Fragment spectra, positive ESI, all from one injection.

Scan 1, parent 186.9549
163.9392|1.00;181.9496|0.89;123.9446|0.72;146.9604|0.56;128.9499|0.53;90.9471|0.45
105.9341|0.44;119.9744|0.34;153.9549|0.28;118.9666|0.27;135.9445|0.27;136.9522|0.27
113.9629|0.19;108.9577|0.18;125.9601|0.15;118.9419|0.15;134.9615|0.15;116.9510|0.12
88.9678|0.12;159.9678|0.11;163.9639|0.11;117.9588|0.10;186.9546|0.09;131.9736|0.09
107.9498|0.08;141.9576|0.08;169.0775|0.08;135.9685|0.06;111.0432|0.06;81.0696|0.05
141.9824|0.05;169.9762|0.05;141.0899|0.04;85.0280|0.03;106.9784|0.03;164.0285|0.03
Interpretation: Likely inorganic or metal-containing ion. tR 100 s.

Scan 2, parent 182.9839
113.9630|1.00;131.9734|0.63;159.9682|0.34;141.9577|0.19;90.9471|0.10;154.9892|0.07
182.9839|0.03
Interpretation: Likely inorganic or metal-containing ion. tR 99 s.

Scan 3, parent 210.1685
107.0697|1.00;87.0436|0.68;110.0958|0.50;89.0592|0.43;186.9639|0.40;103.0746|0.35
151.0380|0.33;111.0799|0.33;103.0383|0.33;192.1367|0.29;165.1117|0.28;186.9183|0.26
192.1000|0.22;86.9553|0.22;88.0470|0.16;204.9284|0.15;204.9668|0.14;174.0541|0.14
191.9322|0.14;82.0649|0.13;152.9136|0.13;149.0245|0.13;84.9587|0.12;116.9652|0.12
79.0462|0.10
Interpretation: Precursor loses C2H7N to 165.1117. Low-mass fragments fit 107.0697 C4H11O3+. tR 100 s.

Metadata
Source given for the study: environmental samples
MS platform: Q Exactive
Study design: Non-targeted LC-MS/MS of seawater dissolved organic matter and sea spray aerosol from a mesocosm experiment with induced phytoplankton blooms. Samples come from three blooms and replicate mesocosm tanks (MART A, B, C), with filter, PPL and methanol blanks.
This injection: setting: BEAST 2018 mesocosm experiment; bloom: 2; time: time point A; material: sea spray aerosol
Data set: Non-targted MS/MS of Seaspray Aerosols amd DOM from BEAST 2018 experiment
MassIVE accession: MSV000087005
